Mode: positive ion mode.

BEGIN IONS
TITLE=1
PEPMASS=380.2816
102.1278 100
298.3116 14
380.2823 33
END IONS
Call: Low-mass fragments fit 102.1278 C6H16N+. Tentative formulas, best first: C19H42NO4S+ (55% of fragment height); C22H38NO4+ (45% of fragment height). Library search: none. RT 5.4 min.

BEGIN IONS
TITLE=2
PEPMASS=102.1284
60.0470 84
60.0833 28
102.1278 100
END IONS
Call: Ion formula probably C6H16N+. RT 5.4 min.

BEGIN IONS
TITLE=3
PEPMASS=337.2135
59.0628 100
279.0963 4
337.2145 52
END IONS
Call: Ion formula probably C18H29N2O4+. Some main peaks are unassigned, so the spectrum may be mixed. RT 5.2 min.

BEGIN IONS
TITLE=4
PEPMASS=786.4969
184.0719 95 C10H11NNaO+
185.0719 17
186.0721 13
186.0809 6
187.0776 6
603.5335 19
645.4838 25
645.5094 5
743.4478 28 C40H67NNaO8P+•
786.5069 100 precursor
END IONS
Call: Ion formula probably C43H74NNaO8P+. This ion alone may not settle the call. RT 6.1 min.

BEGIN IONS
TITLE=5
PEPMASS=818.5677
184.0732 6 C5H15NO4P+
649.5170 67
759.5634 3
760.5735 19
808.5879 4
818.5721 100 precursor
END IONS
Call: Ion formula probably C47H81NO8P+. Class: Glycerophospholipids. RT 6.4 min.

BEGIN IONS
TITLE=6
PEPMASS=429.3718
69.0727 1
119.0840 1
137.0930 2
149.0962 3 C10H13O+
163.1136 4
165.0904 24 C10H13O2+
177.0956 2
179.1085 1
191.1032 2
205.1223 3 C13H17O2+
219.1377 2 C14H19O2+
233.1641 1
268.2647 1
373.3200 2
401.3435 2 C27H45O2+
429.3716 100 precursor
END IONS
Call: Composition C29H49O2+; not identified further. This scan alone may not settle the call. RT 5.3 min.

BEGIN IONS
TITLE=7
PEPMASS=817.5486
217.1573 15
219.1741 71 C15H23O+
260.1607 8 C11H22N3O4+
346.1746 19 C18H24N3O4+
564.3410 68 C33H46N3O5+
632.3289 24 C36H46N3O7+
688.3947 30 C40H54N3O7+
744.4542 19 C44H62N3O7+
782.5083 32 C48H68N3O6+
817.5456 100 precursor
END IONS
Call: Ion C48H73N4O7+, likely [M+NH4]+ of C48H69N3O7; structure open. RT 5.3 min.
Ranked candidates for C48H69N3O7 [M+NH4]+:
CC(C)(C)c1cc(Cn2c(=O)n(Cc3cc(C(C)(C)C)c(O)c(C(C)(C)C)c3)c(=O)n(C(O)c3cc(C(C)(C)C)c(O)c(C(C)(C)C)c3)c2=O)cc(C(C)(C)C)c1O (in silico), p=0.12
CC(C)(C)c1cc(Cn2c(=O)n(Cc3cc(C(C)(C)C)c(O)c(C(C)(C)C)c3)c(=O)n(Cc3cc(C(C)(C)C)c(O)c(C(C)(C)CO)c3)c2=O)cc(C(C)(C)C)c1O (in silico), p=0.04
none of these, p=0.84

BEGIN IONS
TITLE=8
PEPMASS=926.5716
623.5035 52
842.5345 12
890.5511 5
908.5637 9 C47H84NNaO12P+
926.5734 100 precursor
END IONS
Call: Ion formula probably C47H86NNaO13P+. This ion alone may not settle the call. RT 5.8 min.

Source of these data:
Source: Mus musculus
Study design: Untargeted lipidomics compares hepatic lipid profiles of wild type and knockout mice fed a high fat diet for 10 weeks. Each sample pooled liver tissue from three mice of the same group.
Sample: method: QTOF positive mode; genotype: knockout; material: liver; medium: high fat diet for 10 weeks
Dataset: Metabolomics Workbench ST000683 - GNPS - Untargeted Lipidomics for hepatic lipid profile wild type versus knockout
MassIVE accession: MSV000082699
